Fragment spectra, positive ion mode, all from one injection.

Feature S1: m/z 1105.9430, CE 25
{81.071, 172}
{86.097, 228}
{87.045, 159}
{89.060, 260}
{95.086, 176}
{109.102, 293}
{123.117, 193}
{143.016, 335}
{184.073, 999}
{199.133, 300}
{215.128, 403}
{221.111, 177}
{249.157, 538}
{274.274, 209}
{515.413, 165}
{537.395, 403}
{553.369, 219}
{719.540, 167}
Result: By mass alone: 109.102 C8H13+, 95.086 C7H11+, 89.060 C4H9O2+, 87.045 C4H7O2+, 86.097 C5H12N+, 81.071 C6H9+. No confident formula. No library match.

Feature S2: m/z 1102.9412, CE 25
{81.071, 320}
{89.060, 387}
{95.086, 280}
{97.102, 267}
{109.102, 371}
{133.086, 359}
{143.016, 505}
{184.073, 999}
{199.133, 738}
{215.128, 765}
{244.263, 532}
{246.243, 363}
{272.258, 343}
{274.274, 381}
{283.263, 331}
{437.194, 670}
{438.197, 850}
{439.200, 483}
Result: By mass alone: 109.102 C8H13+, 97.102 C7H13+, 95.086 C7H11+, 89.060 C4H9O2+, 81.071 C6H9+. No confident formula. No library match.

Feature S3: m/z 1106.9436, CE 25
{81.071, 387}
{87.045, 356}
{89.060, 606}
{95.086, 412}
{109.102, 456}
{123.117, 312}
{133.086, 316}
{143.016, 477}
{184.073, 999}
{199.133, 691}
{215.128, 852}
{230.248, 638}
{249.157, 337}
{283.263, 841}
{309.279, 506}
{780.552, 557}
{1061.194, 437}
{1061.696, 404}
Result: By mass alone: 109.102 C8H13+, 95.086 C7H11+, 89.060 C4H9O2+, 87.045 C4H7O2+, 81.071 C6H9+. No confident formula. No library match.

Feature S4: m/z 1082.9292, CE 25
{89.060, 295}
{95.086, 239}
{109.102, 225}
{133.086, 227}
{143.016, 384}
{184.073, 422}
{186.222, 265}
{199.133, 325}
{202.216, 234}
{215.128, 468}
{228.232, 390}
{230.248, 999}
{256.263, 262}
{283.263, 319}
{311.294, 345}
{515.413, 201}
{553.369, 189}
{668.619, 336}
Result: By mass alone: 109.102 C8H13+, 95.086 C7H11+, 89.060 C4H9O2+. No confident formula. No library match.

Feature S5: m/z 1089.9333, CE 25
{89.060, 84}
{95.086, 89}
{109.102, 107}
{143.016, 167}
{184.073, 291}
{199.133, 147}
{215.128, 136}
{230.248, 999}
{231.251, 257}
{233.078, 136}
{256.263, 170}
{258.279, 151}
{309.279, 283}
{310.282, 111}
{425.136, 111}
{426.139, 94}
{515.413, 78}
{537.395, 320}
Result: By mass alone: 109.102 C8H13+, 95.086 C7H11+, 89.060 C4H9O2+. No confident formula. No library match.

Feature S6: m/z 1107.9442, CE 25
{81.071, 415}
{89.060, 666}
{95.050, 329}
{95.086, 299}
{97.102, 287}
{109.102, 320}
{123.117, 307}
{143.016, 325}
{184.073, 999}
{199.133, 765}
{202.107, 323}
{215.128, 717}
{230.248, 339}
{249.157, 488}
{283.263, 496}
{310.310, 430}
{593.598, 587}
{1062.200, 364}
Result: By mass alone: 109.102 C8H13+, 97.102 C7H13+, 95.086 C7H11+, 95.050 C6H7O+, 89.060 C4H9O2+, 81.071 C6H9+. No confident formula. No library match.

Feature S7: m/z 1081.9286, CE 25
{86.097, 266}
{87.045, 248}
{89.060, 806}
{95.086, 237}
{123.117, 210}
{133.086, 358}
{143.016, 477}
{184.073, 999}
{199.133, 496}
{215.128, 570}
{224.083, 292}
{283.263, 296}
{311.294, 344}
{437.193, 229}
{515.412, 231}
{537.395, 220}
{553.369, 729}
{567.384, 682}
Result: By mass alone: 95.086 C7H11+, 89.060 C4H9O2+, 87.045 C4H7O2+, 86.097 C5H12N+. No confident formula. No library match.

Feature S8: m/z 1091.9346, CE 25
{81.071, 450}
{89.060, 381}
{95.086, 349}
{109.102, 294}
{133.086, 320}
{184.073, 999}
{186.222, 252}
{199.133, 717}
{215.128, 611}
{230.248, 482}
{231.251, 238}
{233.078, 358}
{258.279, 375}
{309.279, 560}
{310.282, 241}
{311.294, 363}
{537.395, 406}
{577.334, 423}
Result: By mass alone: 109.102 C8H13+, 95.086 C7H11+, 89.060 C4H9O2+, 81.071 C6H9+. No confident formula. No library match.

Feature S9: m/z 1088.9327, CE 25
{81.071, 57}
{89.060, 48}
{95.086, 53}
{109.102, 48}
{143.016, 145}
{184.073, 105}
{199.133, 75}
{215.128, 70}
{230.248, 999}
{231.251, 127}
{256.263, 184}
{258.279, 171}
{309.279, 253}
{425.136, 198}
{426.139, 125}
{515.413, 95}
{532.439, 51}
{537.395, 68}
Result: By mass alone: 95.086 C7H11+, 81.071 C6H9+. No confident formula. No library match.

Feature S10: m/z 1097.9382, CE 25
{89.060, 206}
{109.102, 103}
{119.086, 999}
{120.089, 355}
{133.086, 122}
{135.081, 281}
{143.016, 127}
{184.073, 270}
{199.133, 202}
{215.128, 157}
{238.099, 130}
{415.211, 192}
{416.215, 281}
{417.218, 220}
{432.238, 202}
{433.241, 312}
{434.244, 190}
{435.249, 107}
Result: By mass alone: 109.102 C8H13+, 89.060 C4H9O2+. No confident formula. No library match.

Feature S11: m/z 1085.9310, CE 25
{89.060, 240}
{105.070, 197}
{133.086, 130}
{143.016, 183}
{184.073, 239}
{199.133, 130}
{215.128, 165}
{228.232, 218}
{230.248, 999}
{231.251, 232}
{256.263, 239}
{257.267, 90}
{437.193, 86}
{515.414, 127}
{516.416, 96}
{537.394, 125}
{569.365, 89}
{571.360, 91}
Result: By mass alone: 105.070 C8H9+, 89.060 C4H9O2+. No confident formula. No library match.

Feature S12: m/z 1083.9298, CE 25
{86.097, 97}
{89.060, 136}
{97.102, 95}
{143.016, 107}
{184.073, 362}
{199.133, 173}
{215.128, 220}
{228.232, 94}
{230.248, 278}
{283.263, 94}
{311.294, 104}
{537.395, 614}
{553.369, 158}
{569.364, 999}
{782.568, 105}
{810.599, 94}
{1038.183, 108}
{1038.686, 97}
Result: By mass alone: 97.102 C7H13+, 89.060 C4H9O2+, 86.097 C5H12N+. No confident formula. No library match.

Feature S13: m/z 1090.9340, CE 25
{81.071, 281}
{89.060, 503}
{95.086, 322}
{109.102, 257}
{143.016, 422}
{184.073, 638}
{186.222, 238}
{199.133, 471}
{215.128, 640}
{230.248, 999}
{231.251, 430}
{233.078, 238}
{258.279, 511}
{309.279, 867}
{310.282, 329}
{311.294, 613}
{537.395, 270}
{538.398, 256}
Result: By mass alone: 109.102 C8H13+, 95.086 C7H11+, 89.060 C4H9O2+, 81.071 C6H9+. No confident formula. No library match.

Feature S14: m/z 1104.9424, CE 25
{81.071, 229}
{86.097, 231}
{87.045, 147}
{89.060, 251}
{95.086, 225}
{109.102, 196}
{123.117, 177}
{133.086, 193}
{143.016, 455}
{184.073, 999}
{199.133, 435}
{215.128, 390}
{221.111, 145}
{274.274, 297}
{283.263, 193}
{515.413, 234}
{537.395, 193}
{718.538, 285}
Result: By mass alone: 109.102 C8H13+, 95.086 C7H11+, 89.060 C4H9O2+, 87.045 C4H7O2+, 86.097 C5H12N+, 81.071 C6H9+. No confident formula. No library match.

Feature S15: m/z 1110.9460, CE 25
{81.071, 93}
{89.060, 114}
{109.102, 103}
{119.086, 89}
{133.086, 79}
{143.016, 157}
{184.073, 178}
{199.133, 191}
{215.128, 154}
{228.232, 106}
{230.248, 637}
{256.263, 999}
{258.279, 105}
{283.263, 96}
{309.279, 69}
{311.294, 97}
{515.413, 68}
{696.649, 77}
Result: By mass alone: 109.102 C8H13+, 89.060 C4H9O2+, 81.071 C6H9+. No confident formula. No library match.

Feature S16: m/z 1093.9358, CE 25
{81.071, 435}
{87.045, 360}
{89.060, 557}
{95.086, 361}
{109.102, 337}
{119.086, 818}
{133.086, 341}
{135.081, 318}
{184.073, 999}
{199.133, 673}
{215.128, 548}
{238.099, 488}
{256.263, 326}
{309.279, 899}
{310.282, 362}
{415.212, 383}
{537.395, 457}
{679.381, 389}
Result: By mass alone: 109.102 C8H13+, 95.086 C7H11+, 89.060 C4H9O2+, 87.045 C4H7O2+, 81.071 C6H9+. No confident formula. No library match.

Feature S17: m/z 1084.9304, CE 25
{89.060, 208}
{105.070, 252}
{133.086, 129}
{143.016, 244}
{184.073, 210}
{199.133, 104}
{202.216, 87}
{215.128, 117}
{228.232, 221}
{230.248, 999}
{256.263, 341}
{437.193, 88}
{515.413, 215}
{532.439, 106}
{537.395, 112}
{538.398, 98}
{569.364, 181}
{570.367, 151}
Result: By mass alone: 105.070 C8H9+, 89.060 C4H9O2+. No confident formula. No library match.

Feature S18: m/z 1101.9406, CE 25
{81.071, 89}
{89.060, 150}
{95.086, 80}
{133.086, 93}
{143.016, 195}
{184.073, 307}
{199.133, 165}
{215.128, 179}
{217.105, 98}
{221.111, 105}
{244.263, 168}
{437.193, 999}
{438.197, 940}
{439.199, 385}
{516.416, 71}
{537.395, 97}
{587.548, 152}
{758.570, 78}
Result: By mass alone: 95.086 C7H11+, 89.060 C4H9O2+, 81.071 C6H9+. No confident formula. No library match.

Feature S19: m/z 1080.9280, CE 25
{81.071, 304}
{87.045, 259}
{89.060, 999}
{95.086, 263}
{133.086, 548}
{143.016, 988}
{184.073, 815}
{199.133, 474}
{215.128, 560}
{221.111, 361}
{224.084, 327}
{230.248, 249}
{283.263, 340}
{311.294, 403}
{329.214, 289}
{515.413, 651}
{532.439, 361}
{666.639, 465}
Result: By mass alone: 95.086 C7H11+, 89.060 C4H9O2+, 87.045 C4H7O2+, 81.071 C6H9+. No confident formula. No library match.

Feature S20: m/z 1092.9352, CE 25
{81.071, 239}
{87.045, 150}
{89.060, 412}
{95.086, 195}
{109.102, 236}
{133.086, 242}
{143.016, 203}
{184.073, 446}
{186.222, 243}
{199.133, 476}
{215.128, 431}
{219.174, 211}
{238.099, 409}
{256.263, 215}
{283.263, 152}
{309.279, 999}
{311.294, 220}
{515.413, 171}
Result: By mass alone: 109.102 C8H13+, 95.086 C7H11+, 89.060 C4H9O2+, 87.045 C4H7O2+, 81.071 C6H9+. No confident formula. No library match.

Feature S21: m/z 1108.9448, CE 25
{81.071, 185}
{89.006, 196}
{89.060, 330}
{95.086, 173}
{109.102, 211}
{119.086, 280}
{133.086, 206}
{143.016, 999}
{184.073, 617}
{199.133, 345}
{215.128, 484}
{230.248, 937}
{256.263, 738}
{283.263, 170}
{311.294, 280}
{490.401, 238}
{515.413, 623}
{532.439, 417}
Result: By mass alone: 109.102 C8H13+, 95.086 C7H11+, 89.060 C4H9O2+, 81.071 C6H9+. No confident formula. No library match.

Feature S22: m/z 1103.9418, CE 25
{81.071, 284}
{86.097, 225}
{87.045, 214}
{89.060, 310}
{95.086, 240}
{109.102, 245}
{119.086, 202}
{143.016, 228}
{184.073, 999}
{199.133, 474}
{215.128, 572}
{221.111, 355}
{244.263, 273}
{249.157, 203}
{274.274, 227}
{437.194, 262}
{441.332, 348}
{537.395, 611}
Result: By mass alone: 109.102 C8H13+, 95.086 C7H11+, 89.060 C4H9O2+, 87.045 C4H7O2+, 86.097 C5H12N+, 81.071 C6H9+. No confident formula. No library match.

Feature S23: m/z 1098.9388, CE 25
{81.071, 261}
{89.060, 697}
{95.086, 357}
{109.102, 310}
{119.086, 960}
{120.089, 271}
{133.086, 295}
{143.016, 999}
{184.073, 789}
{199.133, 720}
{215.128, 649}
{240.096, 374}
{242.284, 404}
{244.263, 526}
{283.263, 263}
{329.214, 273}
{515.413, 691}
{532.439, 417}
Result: By mass alone: 109.102 C8H13+, 95.086 C7H11+, 89.060 C4H9O2+, 81.071 C6H9+. No confident formula. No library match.

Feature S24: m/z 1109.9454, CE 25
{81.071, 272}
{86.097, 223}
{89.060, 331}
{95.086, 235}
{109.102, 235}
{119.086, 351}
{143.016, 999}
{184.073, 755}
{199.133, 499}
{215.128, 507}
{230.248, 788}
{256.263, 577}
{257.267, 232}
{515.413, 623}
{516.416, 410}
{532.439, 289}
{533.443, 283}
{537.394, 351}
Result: By mass alone: 109.102 C8H13+, 95.086 C7H11+, 89.060 C4H9O2+, 86.097 C5H12N+, 81.071 C6H9+. No confident formula. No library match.

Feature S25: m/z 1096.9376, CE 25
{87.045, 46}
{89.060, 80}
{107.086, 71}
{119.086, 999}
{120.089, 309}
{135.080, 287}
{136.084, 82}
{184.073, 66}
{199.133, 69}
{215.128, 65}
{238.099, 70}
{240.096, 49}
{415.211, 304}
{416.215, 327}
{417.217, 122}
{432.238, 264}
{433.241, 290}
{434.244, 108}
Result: By mass alone: 107.086 C8H11+, 89.060 C4H9O2+. No confident formula. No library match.

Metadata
Sample origin: Mus musculus
MS platform: Thermo Q Exactive Plus Orbitrap
Treatment: 50 nm polystyrene nanoplastic
Dose: 100 mg/kg body weight weekly
Time: 12 weeks
Material: liver
Sample metadata: condition: 50 nm; chromatography: None (Direct infusion)
Dataset: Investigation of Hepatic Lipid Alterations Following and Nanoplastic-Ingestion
